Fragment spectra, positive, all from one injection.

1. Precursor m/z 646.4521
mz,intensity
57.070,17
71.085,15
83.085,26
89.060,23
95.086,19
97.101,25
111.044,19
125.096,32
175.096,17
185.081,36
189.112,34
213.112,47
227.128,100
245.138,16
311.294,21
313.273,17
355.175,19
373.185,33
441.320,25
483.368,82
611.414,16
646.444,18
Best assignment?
Tentative composition C34H64NO10+. tR 8.7 min.
Peak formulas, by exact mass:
- 57.070 C4H9+
- 71.085 C5H11+
- 83.085 C6H11+
- 95.086 C7H11+
- 97.101 C7H13+
- 111.044 C6H7O2+
- 125.096 C8H13O+
- 175.096 C8H15O4+
- 185.081 C9H13O4+
- 189.112 C9H17O4+
- 213.112 C11H17O4+
- 227.128 C12H19O4+
- 245.138 C12H21O5+
- 311.294 C20H39O2+
- 313.273 C19H37O3+
- 355.175 C18H27O7+
- 373.185 C18H29O8+
- 441.320 C25H45O6+
- 483.368 C28H51O6+
- 611.414 C34H59O9+

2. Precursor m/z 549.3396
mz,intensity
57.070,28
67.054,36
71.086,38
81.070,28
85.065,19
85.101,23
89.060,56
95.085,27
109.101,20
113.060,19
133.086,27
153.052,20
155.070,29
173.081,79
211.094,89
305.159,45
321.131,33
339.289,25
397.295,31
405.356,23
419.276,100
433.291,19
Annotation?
By mass alone: 173.081 C8H13O4+, 155.070 C8H11O3+, 133.086 C6H13O3+, 113.060 C6H9O2+, 109.101 C8H13+, 95.085 C7H11+, 89.060 C4H9O2+, 85.101 C6H13+, 85.065 C5H9O+, 81.070 C6H9+, 71.086 C5H11+, 67.054 C5H7+, 57.070 C4H9+. Candidate ion formulas, none certain: C29H50NaO8+, score 0.14. tR 8.6 min.

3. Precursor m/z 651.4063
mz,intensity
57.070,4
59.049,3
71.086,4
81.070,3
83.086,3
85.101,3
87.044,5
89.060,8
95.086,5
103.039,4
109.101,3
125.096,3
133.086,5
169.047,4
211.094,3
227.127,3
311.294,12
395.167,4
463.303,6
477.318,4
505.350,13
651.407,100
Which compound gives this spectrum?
Tentative composition C34H60NaO10+. tR 8.6 min.
Peak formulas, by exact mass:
- 57.070 C4H9+
- 59.049 C3H7O+
- 71.086 C5H11+
- 81.070 C6H9+
- 83.086 C6H11+
- 85.101 C6H13+
- 87.044 C4H7O2+
- 95.086 C7H11+
- 103.039 C4H7O3+
- 109.101 C8H13+
- 125.096 C8H13O+
- 169.047 C6H10NaO4+
- 211.094 C9H16NaO4+
- 227.127 C12H19O4+
- 311.294 C20H39O2+
- 395.167 C18H28NaO8+
- 463.303 C25H44NaO6+
- 477.318 C26H46NaO6+
- 505.350 C28H50NaO6+
- 651.407 C34H60NaO10+ (precursor)

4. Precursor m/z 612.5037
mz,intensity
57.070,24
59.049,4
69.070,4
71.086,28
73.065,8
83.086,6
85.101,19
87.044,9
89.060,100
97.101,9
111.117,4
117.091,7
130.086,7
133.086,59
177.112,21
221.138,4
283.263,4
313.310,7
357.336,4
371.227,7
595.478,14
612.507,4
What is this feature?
Tentatively CCCCCCCCCCCCCCCCOCCOCCOCCOCCOCCOCCOCCOCCO or a related isomer (C32H66O9, [M+NH4]+). Likely class: Organooxygen compounds. (p = 0.68). tR 8.7 min.
Possible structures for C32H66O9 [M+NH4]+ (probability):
- CCCCCCCCCCCCCCCCOCCOCCOCCOCCOCCOCCOCCOCCO 0.68
- other 0.32
Peak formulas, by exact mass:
- 57.070 C4H9+
- 71.086 C5H11+
- 73.065 C4H9O+
- 83.086 C6H11+
- 85.101 C6H13+
- 87.044 C4H7O2+
- 97.101 C7H13+
- 111.117 C8H15+
- 117.091 C6H13O2+
- 283.263 C18H35O2+
- 313.310 C20H41O2+
- 371.227 C16H35O9+
- 595.478 C32H67O9+
- 612.507 C32H70NO9+ (precursor)

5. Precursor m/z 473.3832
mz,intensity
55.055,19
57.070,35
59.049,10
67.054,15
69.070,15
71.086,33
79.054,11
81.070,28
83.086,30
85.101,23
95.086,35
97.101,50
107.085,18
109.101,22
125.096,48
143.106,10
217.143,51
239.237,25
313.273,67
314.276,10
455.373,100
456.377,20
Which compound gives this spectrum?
Tentative composition C27H53O6+. tR 8.7 min.
Peak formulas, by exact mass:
- 55.055 C4H7+
- 57.070 C4H9+
- 59.049 C3H7O+
- 67.054 C5H7+
- 69.070 C5H9+
- 71.086 C5H11+
- 79.054 C6H7+
- 81.070 C6H9+
- 83.086 C6H11+
- 85.101 C6H13+
- 95.086 C7H11+
- 97.101 C7H13+
- 107.085 C8H11+
- 109.101 C8H13+
- 125.096 C8H13O+
- 143.106 C8H15O2+
- 217.143 C11H21O4+
- 239.237 C16H31O+
- 313.273 C19H37O3+
- 455.373 C27H51O5+

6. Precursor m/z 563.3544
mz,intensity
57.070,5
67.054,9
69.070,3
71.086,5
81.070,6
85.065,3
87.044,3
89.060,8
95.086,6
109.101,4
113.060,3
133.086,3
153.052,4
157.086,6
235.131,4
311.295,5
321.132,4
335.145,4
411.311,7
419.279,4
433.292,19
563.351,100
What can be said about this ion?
By mass alone: 157.086 C8H13O3+, 133.086 C6H13O3+, 113.060 C6H9O2+, 109.101 C8H13+, 95.086 C7H11+, 89.060 C4H9O2+, 87.044 C4H7O2+, 85.065 C5H9O+, 81.070 C6H9+, 71.086 C5H11+, 69.070 C5H9+, 67.054 C5H7+, 57.070 C4H9+. tR 8.7 min.

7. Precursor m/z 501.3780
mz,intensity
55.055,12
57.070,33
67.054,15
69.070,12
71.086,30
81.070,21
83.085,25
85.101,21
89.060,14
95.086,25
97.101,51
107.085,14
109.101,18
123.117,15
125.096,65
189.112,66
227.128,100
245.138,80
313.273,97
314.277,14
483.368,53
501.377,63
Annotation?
Tentative composition C28H53O7+. tR 8.5 min.
Peak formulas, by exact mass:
- 55.055 C4H7+
- 57.070 C4H9+
- 67.054 C5H7+
- 69.070 C5H9+
- 71.086 C5H11+
- 81.070 C6H9+
- 83.085 C6H11+
- 85.101 C6H13+
- 95.086 C7H11+
- 97.101 C7H13+
- 107.085 C8H11+
- 109.101 C8H13+
- 123.117 C9H15+
- 125.096 C8H13O+
- 189.112 C9H17O4+
- 227.128 C12H19O4+
- 245.138 C12H21O5+
- 313.273 C19H37O3+
- 483.368 C28H51O6+
- 501.377 C28H53O7+ (precursor)

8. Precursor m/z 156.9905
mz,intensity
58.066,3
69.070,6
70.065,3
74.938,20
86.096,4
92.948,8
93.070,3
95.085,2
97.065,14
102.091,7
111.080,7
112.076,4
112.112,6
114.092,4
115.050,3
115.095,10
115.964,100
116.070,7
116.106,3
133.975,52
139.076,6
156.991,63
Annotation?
Likely inorganic or metal-containing ion. (p = 0.80). tR 8.6 min.

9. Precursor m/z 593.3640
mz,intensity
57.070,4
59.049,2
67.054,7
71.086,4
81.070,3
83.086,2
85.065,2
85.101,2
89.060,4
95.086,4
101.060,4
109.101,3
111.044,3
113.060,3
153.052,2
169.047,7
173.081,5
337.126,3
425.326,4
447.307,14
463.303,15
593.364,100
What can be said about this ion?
Tentative composition C31H54NaO9+. (p = 0.56). tR 8.6 min.
Peak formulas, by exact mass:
- 57.070 C4H9+
- 59.049 C3H7O+
- 67.054 C5H7+
- 71.086 C5H11+
- 81.070 C6H9+
- 83.086 C6H11+
- 85.065 C5H9O+
- 85.101 C6H13+
- 95.086 C7H11+
- 101.060 C5H9O2+
- 109.101 C8H13+
- 111.044 C6H7O2+
- 113.060 C6H9O2+
- 153.052 C6H10NaO3+
- 169.047 C6H10NaO4+
- 173.081 C8H13O4+
- 337.126 C15H22NaO7+
- 425.326 C25H45O5+
- 447.307 C25H44NaO5+
- 463.303 C25H44NaO6+
- 593.364 C31H54NaO9+ (precursor)

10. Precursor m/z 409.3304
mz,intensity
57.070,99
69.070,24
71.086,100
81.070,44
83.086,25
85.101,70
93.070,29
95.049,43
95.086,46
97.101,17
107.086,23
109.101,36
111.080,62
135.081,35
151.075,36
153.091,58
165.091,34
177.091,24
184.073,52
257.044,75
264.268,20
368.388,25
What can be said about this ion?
By mass alone: 165.091 C10H13O2+, 135.081 C9H11O+, 111.080 C7H11O+, 109.101 C8H13+, 107.086 C8H11+, 97.101 C7H13+, 95.086 C7H11+, 95.049 C6H7O+, 93.070 C7H9+, 85.101 C6H13+, 83.086 C6H11+, 81.070 C6H9+, 71.086 C5H11+, 69.070 C5H9+, 57.070 C4H9+. tR 8.7 min.

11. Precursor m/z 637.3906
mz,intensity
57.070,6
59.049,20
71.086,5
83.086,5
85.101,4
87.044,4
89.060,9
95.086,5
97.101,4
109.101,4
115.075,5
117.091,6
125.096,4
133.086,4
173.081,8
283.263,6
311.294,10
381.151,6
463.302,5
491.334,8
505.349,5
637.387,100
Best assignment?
Neutral losses: C5H8O4 to 505.349, C6H10O4 to 491.334. By mass alone: 173.081 C8H13O4+, 133.086 C6H13O3+, 125.096 C8H13O+, 117.091 C6H13O2+, 115.075 C6H11O2+, 109.101 C8H13+, 97.101 C7H13+, 95.086 C7H11+, 89.060 C4H9O2+, 87.044 C4H7O2+, 85.101 C6H13+, 83.086 C6H11+, 71.086 C5H11+, 59.049 C3H7O+, 57.070 C4H9+. Candidate ion formulas, none certain: C30H57N2O12+, score 0.39. tR 8.6 min.

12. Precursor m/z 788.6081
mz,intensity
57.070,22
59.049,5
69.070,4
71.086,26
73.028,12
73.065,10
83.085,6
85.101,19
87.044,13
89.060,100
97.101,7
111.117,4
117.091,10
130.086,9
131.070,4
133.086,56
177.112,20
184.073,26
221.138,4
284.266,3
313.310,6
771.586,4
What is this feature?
Tentatively CCCCCCCCCCCCCCCCOCCOCCOCCOCCOCCOCCOCCOCCOCCOCCOCCOCCO or a related isomer (C40H82O13, [M+NH4]+). Likely class: Organooxygen compounds. (p = 0.54). tR 8.6 min.
Possible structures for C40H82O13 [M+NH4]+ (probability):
- CCCCCCCCCCCCCCCCOCCOCCOCCOCCOCCOCCOCCOCCOCCOCCOCCOCCO 0.54
- CCCCCCCCCCCCC(CC)COCCOCCOCCOCCOCCOCCOCCOCCOCCOCCOCCOCCO 0.03
- other 0.43
Peak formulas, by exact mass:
- 57.070 C4H9+
- 59.049 C3H7O+
- 69.070 C5H9+
- 71.086 C5H11+
- 73.028 C3H5O2+
- 73.065 C4H9O+
- 83.085 C6H11+
- 85.101 C6H13+
- 87.044 C4H7O2+
- 89.060 C4H9O2+
- 97.101 C7H13+
- 117.091 C6H13O2+
- 131.070 C6H11O3+
- 133.086 C6H13O3+
- 177.112 C8H17O4+
- 184.073 C9H12O4+•
- 221.138 C10H21O5+
- 313.310 C20H41O2+

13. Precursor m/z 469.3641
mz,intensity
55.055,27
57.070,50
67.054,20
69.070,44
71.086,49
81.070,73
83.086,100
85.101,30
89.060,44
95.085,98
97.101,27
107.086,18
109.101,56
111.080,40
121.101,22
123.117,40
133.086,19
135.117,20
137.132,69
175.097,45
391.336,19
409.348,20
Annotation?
By mass alone: 137.132 C10H17+, 135.117 C10H15+, 133.086 C6H13O3+, 123.117 C9H15+, 121.101 C9H13+, 111.080 C7H11O+, 109.101 C8H13+, 107.086 C8H11+, 97.101 C7H13+, 95.085 C7H11+, 89.060 C4H9O2+, 85.101 C6H13+, 83.086 C6H11+, 81.070 C6H9+, 71.086 C5H11+, 69.070 C5H9+, 67.054 C5H7+, 57.070 C4H9+, 55.055 C4H7+. tR 8.6 min.

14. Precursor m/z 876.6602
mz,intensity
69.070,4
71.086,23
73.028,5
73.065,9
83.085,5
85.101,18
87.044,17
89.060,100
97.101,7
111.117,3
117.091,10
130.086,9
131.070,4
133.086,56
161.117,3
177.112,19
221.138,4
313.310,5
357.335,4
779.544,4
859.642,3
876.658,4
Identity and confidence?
Tentatively CCCCCCCCCCCCCCCCOCCOCCOCCOCCOCCOCCOCCOCCOCCOCCOCCOCCOCCOCCO or a related isomer (C44H90O15, [M+NH4]+). Likely class: Organooxygen compounds. (p = 0.52). tR 8.6 min.
Possible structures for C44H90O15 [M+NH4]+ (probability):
- CCCCCCCCCCCCCCCCOCCOCCOCCOCCOCCOCCOCCOCCOCCOCCOCCOCCOCCOCCO 0.43
- other 0.57
Peak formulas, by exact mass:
- 71.086 C5H11+
- 73.028 C3H5O2+
- 73.065 C4H9O+
- 83.085 C6H11+
- 85.101 C6H13+
- 87.044 C4H7O2+
- 89.060 C4H9O2+
- 97.101 C7H13+
- 117.091 C6H13O2+
- 131.070 C6H11O3+
- 133.086 C6H13O3+
- 177.112 C8H17O4+
- 313.310 C20H41O2+
- 357.335 C22H45O3+
- 876.658 C44H94NO15+ (precursor)

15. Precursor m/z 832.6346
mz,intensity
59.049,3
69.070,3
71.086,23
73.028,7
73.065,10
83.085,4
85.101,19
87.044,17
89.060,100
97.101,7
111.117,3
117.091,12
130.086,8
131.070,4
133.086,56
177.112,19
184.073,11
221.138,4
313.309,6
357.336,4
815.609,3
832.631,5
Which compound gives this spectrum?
Tentatively CCCCCCCCCCCCCCCCOCCOCCOCCOCCOCCOCCOCCOCCOCCOCCOCCOCCOCCO or a related isomer (C42H86O14, [M+NH4]+). Likely class: Organooxygen compounds. (p = 0.55). tR 8.6 min.
Possible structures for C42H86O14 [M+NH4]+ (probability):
- CCCCCCCCCCCCCCCCOCCOCCOCCOCCOCCOCCOCCOCCOCCOCCOCCOCCOCCO 0.55
- other 0.45
Peak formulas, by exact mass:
- 71.086 C5H11+
- 73.028 C3H5O2+
- 73.065 C4H9O+
- 83.085 C6H11+
- 85.101 C6H13+
- 87.044 C4H7O2+
- 89.060 C4H9O2+
- 97.101 C7H13+
- 117.091 C6H13O2+
- 131.070 C6H11O3+
- 133.086 C6H13O3+
- 177.112 C8H17O4+
- 184.073 C9H12O4+•
- 221.138 C10H21O5+
- 313.309 C20H41O2+
- 832.631 C42H90NO14+ (precursor)

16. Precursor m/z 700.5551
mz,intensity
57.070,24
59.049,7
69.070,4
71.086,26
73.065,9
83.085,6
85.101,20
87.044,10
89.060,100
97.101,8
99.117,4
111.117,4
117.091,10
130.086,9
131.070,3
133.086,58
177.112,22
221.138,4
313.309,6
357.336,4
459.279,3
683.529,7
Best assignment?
Tentatively CCCCCCCCCCCCCCCCOCCOCCOCCOCCOCCOCCOCCOCCOCCOCCO or a related isomer (C36H74O11, [M+NH4]+). Likely class: Organooxygen compounds. (p = 0.52). tR 8.7 min.
Possible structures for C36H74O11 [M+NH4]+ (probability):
- CCCCCCCCCCCCCCCCOCCOCCOCCOCCOCCOCCOCCOCCOCCOCCO 0.40
- other 0.60
Peak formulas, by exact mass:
- 57.070 C4H9+
- 59.049 C3H7O+
- 69.070 C5H9+
- 71.086 C5H11+
- 73.065 C4H9O+
- 83.085 C6H11+
- 85.101 C6H13+
- 87.044 C4H7O2+
- 89.060 C4H9O2+
- 97.101 C7H13+
- 111.117 C8H15+
- 117.091 C6H13O2+
- 133.086 C6H13O3+
- 177.112 C8H17O4+
- 221.138 C10H21O5+
- 313.309 C20H41O2+
- 683.529 C36H75O11+

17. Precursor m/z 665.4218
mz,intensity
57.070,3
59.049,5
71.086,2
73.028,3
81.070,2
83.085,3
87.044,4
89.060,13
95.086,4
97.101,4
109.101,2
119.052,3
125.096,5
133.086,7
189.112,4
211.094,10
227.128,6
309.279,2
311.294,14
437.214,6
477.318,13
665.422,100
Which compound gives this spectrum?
Tentative composition C35H62NaO10+. tR 8.6 min.
Peak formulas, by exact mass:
- 57.070 C4H9+
- 59.049 C3H7O+
- 71.086 C5H11+
- 73.028 C3H5O2+
- 81.070 C6H9+
- 83.085 C6H11+
- 87.044 C4H7O2+
- 95.086 C7H11+
- 97.101 C7H13+
- 109.101 C8H13+
- 125.096 C8H13O+
- 189.112 C9H17O4+
- 211.094 C9H16NaO4+
- 227.128 C12H19O4+
- 309.279 C20H37O2+
- 311.294 C20H39O2+
- 437.214 C21H34NaO8+
- 477.318 C26H46NaO6+
- 665.422 C35H62NaO10+ (precursor)

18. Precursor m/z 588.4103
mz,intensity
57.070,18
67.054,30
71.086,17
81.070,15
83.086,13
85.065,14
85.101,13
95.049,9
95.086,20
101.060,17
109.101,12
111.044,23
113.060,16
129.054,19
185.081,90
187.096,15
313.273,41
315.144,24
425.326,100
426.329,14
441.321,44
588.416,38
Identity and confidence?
Tentative composition C31H58NO9+. tR 8.6 min.
Peak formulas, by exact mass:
- 57.070 C4H9+
- 67.054 C5H7+
- 71.086 C5H11+
- 81.070 C6H9+
- 83.086 C6H11+
- 85.065 C5H9O+
- 85.101 C6H13+
- 95.049 C6H7O+
- 95.086 C7H11+
- 101.060 C5H9O2+
- 109.101 C8H13+
- 111.044 C6H7O2+
- 113.060 C6H9O2+
- 129.054 C6H9O3+
- 185.081 C9H13O4+
- 187.096 C9H15O4+
- 313.273 C19H37O3+
- 315.144 C15H23O7+
- 425.326 C25H45O5+
- 441.321 C25H45O6+
- 588.416 C31H58NO9+ (precursor)

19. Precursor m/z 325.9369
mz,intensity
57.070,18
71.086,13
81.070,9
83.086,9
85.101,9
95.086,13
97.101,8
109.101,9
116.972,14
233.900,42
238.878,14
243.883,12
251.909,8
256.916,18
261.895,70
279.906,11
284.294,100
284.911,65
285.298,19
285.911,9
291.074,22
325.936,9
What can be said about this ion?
Likely inorganic or metal-containing ion. (p = 0.80). tR 8.7 min.

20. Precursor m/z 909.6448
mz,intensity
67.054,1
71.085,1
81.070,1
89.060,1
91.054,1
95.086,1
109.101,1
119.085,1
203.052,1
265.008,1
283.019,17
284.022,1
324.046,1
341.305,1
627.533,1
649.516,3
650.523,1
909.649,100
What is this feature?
Tentative composition C46H94NaO15+. This ion alone may not settle the call. tR 8.6 min.

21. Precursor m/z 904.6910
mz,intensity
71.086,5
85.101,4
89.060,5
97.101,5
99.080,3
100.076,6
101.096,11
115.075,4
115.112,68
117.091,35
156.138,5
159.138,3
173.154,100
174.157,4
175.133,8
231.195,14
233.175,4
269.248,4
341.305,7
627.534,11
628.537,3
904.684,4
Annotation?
Tentative composition C46H98NO15+. (p = 0.66). tR 8.6 min.
Possible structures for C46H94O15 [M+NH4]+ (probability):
- CCCCOCC(C)OCC(C)OCC(C)OCC(C)OCC(C)OCC(C)OCC(C)OCC(C)OCC(C)OCC(C)OCC(C)OCC(C)OCC(C)OCC(C)O 0.43
- CCCCOC(C)COC(C)COC(C)COC(C)COC(C)COC(C)COC(C)COC(C)COC(C)COC(C)COC(C)COC(C)COC(C)COC(C)CO 0.09
- other 0.48
Peak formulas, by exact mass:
- 71.086 C5H11+
- 89.060 C4H9O2+
- 97.101 C7H13+
- 101.096 C6H13O+
- 115.075 C6H11O2+
- 115.112 C7H15O+
- 117.091 C6H13O2+
- 156.138 C9H18NO+
- 173.154 C10H21O2+
- 175.133 C9H19O3+
- 231.195 C13H27O3+
- 269.248 C17H33O2+
- 341.305 C21H41O3+
- 904.684 C46H98NO15+ (precursor)

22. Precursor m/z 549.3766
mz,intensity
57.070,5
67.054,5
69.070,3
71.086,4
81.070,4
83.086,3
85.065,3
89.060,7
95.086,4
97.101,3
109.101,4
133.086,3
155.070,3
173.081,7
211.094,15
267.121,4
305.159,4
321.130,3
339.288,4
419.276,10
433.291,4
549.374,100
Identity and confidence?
Tentative composition C30H54NaO7+. tR 8.6 min.
Peak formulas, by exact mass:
- 57.070 C4H9+
- 67.054 C5H7+
- 69.070 C5H9+
- 71.086 C5H11+
- 81.070 C6H9+
- 83.086 C6H11+
- 85.065 C5H9O+
- 95.086 C7H11+
- 97.101 C7H13+
- 109.101 C8H13+
- 155.070 C8H11O3+
- 173.081 C8H13O4+
- 211.094 C9H16NaO4+
- 267.121 C12H20NaO5+
- 305.159 C14H25O7+
- 321.130 C15H22NaO6+
- 339.288 C19H40NaO3+
- 419.276 C23H40NaO5+
- 433.291 C24H42NaO5+
- 549.374 C30H54NaO7+ (precursor)

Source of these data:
Source given for the study: built environment
Instrument: Q Exactive
Setting: research building
Extract: 50% ethanol
Method: C18 positive ESI Q Exactive Plus
Surface location: door_handle_office
Material: metal surface swab
Project: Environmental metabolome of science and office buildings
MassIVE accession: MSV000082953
